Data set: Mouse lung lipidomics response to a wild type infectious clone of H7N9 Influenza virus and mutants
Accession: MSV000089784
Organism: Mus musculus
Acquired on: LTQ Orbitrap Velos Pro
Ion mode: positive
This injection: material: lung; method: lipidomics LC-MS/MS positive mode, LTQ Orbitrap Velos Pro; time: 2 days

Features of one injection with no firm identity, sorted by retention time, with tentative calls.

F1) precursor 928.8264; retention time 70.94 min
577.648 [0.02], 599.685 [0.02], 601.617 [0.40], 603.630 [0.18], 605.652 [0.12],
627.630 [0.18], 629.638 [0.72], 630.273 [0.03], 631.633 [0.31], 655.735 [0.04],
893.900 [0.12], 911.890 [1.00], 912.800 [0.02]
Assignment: Tentative composition C59H110NO6+. A better scan would help confirm this.

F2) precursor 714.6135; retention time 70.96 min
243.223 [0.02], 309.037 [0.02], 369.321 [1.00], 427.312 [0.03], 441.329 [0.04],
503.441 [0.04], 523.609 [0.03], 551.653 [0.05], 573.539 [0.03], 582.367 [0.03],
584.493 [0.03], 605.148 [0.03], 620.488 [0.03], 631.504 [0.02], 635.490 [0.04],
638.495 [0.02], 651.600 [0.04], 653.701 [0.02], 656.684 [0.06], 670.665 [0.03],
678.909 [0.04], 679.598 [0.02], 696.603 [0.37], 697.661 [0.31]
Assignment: Tentative composition C49H80NO2+. A better scan would help confirm this. Some main peaks are unassigned, so the spectrum may be mixed.

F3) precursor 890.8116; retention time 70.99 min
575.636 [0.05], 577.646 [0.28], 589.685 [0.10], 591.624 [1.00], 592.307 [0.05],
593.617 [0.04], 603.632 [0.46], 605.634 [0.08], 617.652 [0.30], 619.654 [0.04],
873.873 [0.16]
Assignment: Composition C56H108NO6+; not identified further. A better scan would help confirm this.

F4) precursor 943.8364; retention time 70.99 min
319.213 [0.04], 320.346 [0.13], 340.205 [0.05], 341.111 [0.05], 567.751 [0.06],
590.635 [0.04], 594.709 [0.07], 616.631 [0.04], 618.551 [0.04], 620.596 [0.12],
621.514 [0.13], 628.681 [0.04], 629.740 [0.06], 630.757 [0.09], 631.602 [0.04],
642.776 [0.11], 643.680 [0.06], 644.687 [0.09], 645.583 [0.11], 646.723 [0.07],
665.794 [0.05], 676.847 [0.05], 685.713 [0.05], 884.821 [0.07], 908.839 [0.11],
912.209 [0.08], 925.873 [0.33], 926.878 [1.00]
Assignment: Tentative composition C59H111N2O6+. Another ion of the same compound would help confirm this.

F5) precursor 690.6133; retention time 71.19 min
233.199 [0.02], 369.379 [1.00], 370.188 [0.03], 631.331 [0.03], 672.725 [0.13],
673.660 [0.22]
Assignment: Composition C47H80NO2+; not identified further. A better scan would help confirm this. Some main peaks are unassigned, so the spectrum may be mixed.

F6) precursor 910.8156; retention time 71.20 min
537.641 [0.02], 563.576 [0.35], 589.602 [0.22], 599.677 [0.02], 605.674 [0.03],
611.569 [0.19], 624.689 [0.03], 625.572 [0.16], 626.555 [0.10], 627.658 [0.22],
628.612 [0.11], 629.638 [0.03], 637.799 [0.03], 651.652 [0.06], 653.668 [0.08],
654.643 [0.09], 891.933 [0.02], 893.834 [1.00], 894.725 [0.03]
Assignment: Composition C59H108NO5+; not identified further. A better scan would help confirm this.

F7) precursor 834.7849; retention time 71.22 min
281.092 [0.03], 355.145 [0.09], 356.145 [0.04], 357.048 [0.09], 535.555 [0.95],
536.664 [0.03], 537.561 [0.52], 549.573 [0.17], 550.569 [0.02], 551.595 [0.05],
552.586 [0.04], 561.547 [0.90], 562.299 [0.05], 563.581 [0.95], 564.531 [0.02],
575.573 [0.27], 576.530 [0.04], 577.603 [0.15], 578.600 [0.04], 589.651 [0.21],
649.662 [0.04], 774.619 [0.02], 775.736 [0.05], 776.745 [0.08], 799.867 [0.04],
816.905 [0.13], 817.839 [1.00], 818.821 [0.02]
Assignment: Tentative composition C53H104NO5+.

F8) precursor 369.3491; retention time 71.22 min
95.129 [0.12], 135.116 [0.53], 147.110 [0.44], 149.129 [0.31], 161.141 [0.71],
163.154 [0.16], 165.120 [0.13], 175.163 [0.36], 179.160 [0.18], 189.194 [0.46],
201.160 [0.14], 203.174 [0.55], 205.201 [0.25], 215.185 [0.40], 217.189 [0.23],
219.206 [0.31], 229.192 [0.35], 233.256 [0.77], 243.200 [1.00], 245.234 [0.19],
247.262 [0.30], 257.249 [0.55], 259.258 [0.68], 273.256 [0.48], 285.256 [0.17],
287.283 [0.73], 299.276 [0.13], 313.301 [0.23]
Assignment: Composition C27H45+; not identified further. A better scan would help confirm this. Some main peaks are unassigned, so the spectrum may be mixed.

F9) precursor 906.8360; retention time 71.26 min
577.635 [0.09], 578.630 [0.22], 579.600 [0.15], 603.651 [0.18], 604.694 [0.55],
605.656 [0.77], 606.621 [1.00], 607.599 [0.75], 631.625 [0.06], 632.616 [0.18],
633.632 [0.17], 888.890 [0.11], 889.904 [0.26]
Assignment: Composition C57H110NO6+; not identified further. The selected precursor is its M+2 isotope peak.

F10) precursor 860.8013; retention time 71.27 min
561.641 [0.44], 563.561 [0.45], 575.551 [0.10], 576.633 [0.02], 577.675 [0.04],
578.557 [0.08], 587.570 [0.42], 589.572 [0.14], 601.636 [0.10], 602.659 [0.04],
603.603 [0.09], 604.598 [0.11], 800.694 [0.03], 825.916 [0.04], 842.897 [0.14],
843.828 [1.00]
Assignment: Tentative composition C55H106NO5+. Some main peaks are unassigned, so the spectrum may be mixed.

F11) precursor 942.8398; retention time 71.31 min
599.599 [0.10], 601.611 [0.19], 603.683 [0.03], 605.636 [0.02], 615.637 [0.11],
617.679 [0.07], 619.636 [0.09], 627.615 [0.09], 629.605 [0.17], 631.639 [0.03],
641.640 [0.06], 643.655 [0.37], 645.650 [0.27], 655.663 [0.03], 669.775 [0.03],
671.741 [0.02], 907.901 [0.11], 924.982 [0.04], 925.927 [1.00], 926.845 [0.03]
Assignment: Tentative composition C60H112NO6+.

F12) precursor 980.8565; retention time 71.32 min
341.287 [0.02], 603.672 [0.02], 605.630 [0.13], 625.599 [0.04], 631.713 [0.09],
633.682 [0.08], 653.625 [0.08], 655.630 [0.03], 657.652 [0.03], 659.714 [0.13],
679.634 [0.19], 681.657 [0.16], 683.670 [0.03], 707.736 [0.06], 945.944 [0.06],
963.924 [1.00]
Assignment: Tentative composition C63H114NO6+. Some main peaks are unassigned, so the spectrum may be mixed.

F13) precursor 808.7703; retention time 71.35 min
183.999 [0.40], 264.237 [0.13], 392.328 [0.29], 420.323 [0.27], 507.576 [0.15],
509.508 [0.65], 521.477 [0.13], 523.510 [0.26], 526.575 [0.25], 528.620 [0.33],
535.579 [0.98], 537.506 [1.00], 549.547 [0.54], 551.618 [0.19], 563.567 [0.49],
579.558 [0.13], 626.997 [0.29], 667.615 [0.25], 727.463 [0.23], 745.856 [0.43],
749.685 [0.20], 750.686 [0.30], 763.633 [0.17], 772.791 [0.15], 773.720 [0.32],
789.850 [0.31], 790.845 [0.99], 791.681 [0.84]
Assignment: Tentative composition C51H102NO5+.

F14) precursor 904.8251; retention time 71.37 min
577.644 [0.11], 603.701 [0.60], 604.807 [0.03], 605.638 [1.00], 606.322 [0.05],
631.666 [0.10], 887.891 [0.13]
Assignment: Composition C57H110NO6+; not identified further. A better scan would help confirm this. Some main peaks are unassigned, so the spectrum may be mixed.

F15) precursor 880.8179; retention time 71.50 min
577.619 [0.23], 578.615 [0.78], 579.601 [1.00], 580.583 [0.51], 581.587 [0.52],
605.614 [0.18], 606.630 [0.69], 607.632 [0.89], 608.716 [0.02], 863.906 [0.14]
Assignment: Tentative composition C55H108NO6+. The selected precursor is its M+2 isotope peak.

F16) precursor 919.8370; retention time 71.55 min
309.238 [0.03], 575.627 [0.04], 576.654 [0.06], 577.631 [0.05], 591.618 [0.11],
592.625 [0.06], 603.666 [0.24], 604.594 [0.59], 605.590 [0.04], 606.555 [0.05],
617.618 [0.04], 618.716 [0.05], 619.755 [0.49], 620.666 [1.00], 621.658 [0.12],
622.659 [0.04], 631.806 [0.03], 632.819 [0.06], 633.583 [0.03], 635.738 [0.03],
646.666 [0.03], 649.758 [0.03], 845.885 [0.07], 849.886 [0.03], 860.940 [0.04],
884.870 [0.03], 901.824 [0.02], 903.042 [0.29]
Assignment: Tentative composition C57H111N2O6+. Another ion of the same compound would help confirm this.

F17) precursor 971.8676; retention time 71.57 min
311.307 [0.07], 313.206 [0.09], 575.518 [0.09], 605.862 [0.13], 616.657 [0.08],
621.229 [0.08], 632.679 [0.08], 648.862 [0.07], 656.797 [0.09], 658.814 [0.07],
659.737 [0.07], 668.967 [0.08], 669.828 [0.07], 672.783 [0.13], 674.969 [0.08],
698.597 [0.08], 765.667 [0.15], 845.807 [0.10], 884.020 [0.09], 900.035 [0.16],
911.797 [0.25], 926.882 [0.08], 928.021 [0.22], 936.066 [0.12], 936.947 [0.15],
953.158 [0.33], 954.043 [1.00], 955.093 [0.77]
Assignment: Tentative composition C61H115N2O6+. Another ion of the same compound would help confirm this.

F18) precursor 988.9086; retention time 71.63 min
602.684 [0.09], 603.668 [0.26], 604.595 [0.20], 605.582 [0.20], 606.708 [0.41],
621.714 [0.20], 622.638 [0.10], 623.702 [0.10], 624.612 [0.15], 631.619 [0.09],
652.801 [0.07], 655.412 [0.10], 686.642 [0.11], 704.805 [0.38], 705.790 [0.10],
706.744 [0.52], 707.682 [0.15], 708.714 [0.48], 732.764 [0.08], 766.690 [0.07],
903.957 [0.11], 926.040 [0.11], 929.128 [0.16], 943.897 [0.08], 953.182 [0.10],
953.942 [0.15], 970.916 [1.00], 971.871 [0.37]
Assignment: Tentative composition C63H120NO6+. The selected precursor is its M+2 isotope peak.

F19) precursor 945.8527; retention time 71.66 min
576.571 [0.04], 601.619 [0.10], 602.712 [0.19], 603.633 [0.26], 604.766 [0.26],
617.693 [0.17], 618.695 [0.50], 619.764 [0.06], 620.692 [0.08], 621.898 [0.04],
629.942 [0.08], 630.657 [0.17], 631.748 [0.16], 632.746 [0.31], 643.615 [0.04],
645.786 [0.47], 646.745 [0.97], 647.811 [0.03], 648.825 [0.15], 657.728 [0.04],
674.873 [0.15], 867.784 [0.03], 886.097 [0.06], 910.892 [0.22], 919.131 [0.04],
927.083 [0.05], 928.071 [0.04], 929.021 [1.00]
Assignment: Tentative composition C59H113N2O6+. Another ion of the same compound would help confirm this.
